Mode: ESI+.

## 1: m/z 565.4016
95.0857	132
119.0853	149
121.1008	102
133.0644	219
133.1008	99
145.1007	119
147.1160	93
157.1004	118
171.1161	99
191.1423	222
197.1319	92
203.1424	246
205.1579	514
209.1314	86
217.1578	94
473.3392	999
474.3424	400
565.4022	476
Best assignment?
Small ions: 121.1008 C9H13+, 119.0853 C9H11+, 95.0857 C7H11+. No formula scored well. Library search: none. Retention 1060 s.

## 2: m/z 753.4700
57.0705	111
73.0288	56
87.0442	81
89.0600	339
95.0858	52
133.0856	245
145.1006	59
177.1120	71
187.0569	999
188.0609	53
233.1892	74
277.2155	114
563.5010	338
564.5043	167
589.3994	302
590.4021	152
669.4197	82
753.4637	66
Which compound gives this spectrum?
Small ions: 95.0858 C7H11+, 89.0600 C4H9O2+, 87.0442 C4H7O2+, 73.0288 C3H5O2+, 57.0705 C4H9+. Often a marker: 89.0600 (polyethylene glycol unit); isomers are possible. No formula scored well. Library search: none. Retention 1061 s.

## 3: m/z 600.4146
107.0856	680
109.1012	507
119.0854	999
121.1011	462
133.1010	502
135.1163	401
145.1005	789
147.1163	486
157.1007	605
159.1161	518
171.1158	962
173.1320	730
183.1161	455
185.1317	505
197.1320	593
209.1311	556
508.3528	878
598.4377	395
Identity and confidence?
Small ions: 133.1010 C10H13+, 121.1011 C9H13+, 119.0854 C9H11+, 109.1012 C8H13+, 107.0856 C8H11+. No formula scored well. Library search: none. Retention 1062 s.

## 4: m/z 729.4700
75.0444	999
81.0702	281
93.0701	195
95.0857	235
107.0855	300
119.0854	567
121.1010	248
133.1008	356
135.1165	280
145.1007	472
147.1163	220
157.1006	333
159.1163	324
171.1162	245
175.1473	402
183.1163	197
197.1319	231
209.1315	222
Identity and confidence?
Small ions: 135.1165 C10H15+, 121.1010 C9H13+, 119.0854 C9H11+, 107.0855 C8H11+, 95.0857 C7H11+, 93.0701 C7H9+, 81.0702 C6H9+, 75.0444 C3H7O2+. No formula scored well. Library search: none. Retention 1062 s.

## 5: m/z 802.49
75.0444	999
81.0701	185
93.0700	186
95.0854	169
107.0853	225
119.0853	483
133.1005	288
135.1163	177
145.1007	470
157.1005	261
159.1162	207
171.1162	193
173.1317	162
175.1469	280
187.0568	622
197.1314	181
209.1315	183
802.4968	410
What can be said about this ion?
Small ions: 119.0853 C9H11+, 107.0853 C8H11+, 95.0854 C7H11+, 93.0700 C7H9+, 81.0701 C6H9+, 75.0444 C3H7O2+. No formula scored well. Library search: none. Retention 1063 s.

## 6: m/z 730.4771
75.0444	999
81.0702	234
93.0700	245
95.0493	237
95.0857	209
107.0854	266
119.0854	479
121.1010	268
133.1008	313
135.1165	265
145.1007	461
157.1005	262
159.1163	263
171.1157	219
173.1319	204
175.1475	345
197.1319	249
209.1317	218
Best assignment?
Best ion formula, uncertain: C46H65O7+. What was isolated is the M+1 isotope of that ion. Retention 1064 s.

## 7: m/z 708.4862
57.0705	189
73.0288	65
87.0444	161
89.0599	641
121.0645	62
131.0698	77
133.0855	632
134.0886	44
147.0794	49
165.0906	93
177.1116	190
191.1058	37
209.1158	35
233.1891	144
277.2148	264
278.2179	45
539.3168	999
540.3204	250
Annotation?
Small ions: 89.0599 C4H9O2+, 87.0444 C4H7O2+, 73.0288 C3H5O2+, 57.0705 C4H9+. Often a marker: 89.0599 (polyethylene glycol unit); isomers are possible. No formula scored well. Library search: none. Retention 1064 s.

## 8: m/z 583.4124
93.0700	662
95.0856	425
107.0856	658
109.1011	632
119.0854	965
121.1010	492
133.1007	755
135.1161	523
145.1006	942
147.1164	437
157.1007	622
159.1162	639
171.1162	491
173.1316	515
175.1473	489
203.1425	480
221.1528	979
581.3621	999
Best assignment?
Small ions: 121.1010 C9H13+, 119.0854 C9H11+, 109.1011 C8H13+, 107.0856 C8H11+, 95.0856 C7H11+, 93.0700 C7H9+. No formula scored well. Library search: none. Retention 1065 s.

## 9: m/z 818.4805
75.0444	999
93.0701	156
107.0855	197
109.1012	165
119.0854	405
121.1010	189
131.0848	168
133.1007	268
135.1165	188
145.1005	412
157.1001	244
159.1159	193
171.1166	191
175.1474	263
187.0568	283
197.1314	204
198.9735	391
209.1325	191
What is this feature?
Small ions: 171.1166 C13H15+, 135.1165 C10H15+, 121.1010 C9H13+, 119.0854 C9H11+, 109.1012 C8H13+, 107.0855 C8H11+, 93.0701 C7H9+, 75.0444 C3H7O2+. No formula scored well. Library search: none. Retention 1066 s.

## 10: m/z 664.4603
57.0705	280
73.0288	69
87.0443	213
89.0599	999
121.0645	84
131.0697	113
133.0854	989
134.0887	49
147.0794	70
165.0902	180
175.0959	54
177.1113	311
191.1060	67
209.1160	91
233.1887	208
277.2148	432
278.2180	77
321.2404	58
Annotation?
Small ions: 89.0599 C4H9O2+, 87.0443 C4H7O2+, 73.0288 C3H5O2+, 57.0705 C4H9+. Often a marker: 89.0599 (polyethylene glycol unit); isomers are possible. No formula scored well. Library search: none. Retention 1067 s.

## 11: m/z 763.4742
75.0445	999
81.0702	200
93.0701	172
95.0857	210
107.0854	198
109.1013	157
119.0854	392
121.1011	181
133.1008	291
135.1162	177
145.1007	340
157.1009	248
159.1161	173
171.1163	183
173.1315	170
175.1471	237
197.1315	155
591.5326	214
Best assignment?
Small ions: 157.1009 C12H13+, 133.1008 C10H13+, 121.1011 C9H13+, 119.0854 C9H11+, 109.1013 C8H13+, 107.0854 C8H11+, 95.0857 C7H11+, 93.0701 C7H9+, 81.0702 C6H9+, 75.0445 C3H7O2+. No formula scored well. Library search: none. Retention 1067 s.

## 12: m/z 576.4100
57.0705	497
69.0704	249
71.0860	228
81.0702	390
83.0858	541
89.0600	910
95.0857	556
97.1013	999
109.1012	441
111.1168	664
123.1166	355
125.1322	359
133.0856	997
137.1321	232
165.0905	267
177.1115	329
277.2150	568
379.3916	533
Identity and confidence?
Small ions: 137.1321 C10H17+, 125.1322 C9H17+, 123.1166 C9H15+, 111.1168 C8H15+, 109.1012 C8H13+, 97.1013 C7H13+, 95.0857 C7H11+, 89.0600 C4H9O2+, 83.0858 C6H11+, 81.0702 C6H9+, 71.0860 C5H11+, 69.0704 C5H9+, 57.0705 C4H9+. Often a marker: 89.0600 (polyethylene glycol unit); isomers are possible. No formula scored well. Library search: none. Retention 1068 s.

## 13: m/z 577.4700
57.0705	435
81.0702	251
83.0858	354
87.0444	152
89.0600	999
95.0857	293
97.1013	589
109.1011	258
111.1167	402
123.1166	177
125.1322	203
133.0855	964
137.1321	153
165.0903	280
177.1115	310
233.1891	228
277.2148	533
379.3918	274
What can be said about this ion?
Small ions: 137.1321 C10H17+, 125.1322 C9H17+, 123.1166 C9H15+, 111.1167 C8H15+, 109.1011 C8H13+, 97.1013 C7H13+, 95.0857 C7H11+, 89.0600 C4H9O2+, 87.0444 C4H7O2+, 83.0858 C6H11+, 81.0702 C6H9+, 57.0705 C4H9+. Often a marker: 89.0600 (polyethylene glycol unit); isomers are possible. No formula scored well. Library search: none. Retention 1068 s.

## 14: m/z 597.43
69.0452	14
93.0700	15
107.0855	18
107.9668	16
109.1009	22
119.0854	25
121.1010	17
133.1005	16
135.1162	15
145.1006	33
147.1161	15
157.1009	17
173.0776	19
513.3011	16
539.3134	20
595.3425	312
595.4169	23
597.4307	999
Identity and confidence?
Small ions: 157.1009 C12H13+, 121.1010 C9H13+, 119.0854 C9H11+, 109.1009 C8H13+, 107.0855 C8H11+. No formula scored well. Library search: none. Retention 1069 s.

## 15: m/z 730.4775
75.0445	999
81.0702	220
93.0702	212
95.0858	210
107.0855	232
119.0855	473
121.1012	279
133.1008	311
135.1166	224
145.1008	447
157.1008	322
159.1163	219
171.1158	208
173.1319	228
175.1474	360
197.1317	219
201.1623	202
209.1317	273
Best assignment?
Best ion formula, uncertain: C46H65O7+. What was isolated is the M+1 isotope of that ion. Retention 1070 s.

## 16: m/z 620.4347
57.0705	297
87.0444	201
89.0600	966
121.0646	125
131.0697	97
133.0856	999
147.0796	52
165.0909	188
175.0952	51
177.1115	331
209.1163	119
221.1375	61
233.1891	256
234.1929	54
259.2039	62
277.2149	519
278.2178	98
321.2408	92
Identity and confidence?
Small ions: 89.0600 C4H9O2+, 87.0444 C4H7O2+, 57.0705 C4H9+. Often a marker: 89.0600 (polyethylene glycol unit); isomers are possible. No formula scored well. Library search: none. Retention 1070 s.

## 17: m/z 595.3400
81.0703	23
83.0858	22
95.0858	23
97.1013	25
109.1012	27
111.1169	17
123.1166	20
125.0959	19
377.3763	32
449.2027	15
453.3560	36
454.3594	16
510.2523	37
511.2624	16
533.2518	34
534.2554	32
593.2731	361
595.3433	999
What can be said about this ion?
Small ions: 123.1166 C9H15+, 109.1012 C8H13+, 97.1013 C7H13+, 95.0858 C7H11+, 83.0858 C6H11+, 81.0703 C6H9+. No formula scored well. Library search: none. Retention 1071 s.

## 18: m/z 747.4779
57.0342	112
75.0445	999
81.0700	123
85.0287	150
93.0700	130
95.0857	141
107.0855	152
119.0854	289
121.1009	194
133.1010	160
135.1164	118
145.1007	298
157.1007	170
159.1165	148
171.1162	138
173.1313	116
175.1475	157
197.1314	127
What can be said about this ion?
Small ions: 133.1010 C10H13+, 121.1009 C9H13+, 119.0854 C9H11+, 107.0855 C8H11+, 95.0857 C7H11+, 93.0700 C7H9+, 85.0287 C4H5O2+, 81.0700 C6H9+, 75.0445 C3H7O2+, 57.0342 C3H5O+. No formula scored well. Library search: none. Retention 1072 s.

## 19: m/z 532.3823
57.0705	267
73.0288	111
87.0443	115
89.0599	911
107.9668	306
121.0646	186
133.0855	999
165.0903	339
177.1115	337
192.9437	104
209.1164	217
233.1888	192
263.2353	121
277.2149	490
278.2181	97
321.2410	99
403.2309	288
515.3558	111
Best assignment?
Small ions: 89.0599 C4H9O2+, 87.0443 C4H7O2+, 73.0288 C3H5O2+, 57.0705 C4H9+. Often a marker: 89.0599 (polyethylene glycol unit); isomers are possible. No formula scored well. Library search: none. Retention 1072 s.

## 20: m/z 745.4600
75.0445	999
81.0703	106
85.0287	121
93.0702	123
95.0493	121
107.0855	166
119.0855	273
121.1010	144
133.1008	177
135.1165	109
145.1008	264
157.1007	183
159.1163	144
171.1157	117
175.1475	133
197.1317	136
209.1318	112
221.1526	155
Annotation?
Small ions: 135.1165 C10H15+, 133.1008 C10H13+, 121.1010 C9H13+, 119.0855 C9H11+, 107.0855 C8H11+, 95.0493 C6H7O+, 93.0702 C7H9+, 85.0287 C4H5O2+, 81.0703 C6H9+, 75.0445 C3H7O2+. No formula scored well. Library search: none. Retention 1072 s.

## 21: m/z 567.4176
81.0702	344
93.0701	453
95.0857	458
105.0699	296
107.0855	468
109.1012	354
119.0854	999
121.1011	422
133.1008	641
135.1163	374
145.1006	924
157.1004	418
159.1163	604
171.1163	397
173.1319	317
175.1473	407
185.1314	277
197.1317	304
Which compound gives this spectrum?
Small ions: 133.1008 C10H13+, 121.1011 C9H13+, 119.0854 C9H11+, 109.1012 C8H13+, 107.0855 C8H11+, 105.0699 C8H9+, 95.0857 C7H11+, 93.0701 C7H9+, 81.0702 C6H9+. No formula scored well. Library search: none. Retention 1073 s.

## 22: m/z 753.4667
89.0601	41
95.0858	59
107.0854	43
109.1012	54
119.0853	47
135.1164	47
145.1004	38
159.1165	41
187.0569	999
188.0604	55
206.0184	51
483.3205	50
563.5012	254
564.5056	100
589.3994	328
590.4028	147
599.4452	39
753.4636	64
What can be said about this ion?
Small ions: 109.1012 C8H13+, 95.0858 C7H11+. No formula scored well. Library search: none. Retention 1073 s.

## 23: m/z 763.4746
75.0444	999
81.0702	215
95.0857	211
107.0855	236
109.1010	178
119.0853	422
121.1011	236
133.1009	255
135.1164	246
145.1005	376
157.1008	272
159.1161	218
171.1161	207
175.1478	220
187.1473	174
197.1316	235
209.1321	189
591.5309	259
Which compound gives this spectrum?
Small ions: 133.1009 C10H13+, 121.1011 C9H13+, 119.0853 C9H11+, 109.1010 C8H13+, 107.0855 C8H11+, 95.0857 C7H11+, 81.0702 C6H9+, 75.0444 C3H7O2+. No formula scored well. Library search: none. Retention 1074 s.

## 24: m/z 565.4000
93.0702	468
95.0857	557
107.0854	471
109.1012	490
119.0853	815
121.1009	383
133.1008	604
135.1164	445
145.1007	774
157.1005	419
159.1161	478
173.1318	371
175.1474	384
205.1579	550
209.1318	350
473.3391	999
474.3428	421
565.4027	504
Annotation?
Small ions: 133.1008 C10H13+, 121.1009 C9H13+, 119.0853 C9H11+, 109.1012 C8H13+, 107.0854 C8H11+, 95.0857 C7H11+, 93.0702 C7H9+. No formula scored well. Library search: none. Retention 1074 s.

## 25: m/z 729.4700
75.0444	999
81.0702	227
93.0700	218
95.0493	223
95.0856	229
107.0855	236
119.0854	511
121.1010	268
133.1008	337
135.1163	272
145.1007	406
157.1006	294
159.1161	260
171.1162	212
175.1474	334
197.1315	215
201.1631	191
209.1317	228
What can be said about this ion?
Small ions: 133.1008 C10H13+, 121.1010 C9H13+, 119.0854 C9H11+, 107.0855 C8H11+, 95.0856 C7H11+, 95.0493 C6H7O+, 93.0700 C7H9+, 81.0702 C6H9+, 75.0444 C3H7O2+. No formula scored well. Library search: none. Retention 1075 s.

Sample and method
Sample origin: Nostoc punctiforme
Instrument: Q Exactive
Preparation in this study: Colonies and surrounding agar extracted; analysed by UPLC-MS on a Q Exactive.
Extract: colony and surrounding agar
Strain: ATCC 29133 (PCC 73102)
Genotype: wild type
Dataset: Nostoc punctiforme ATCC 29133
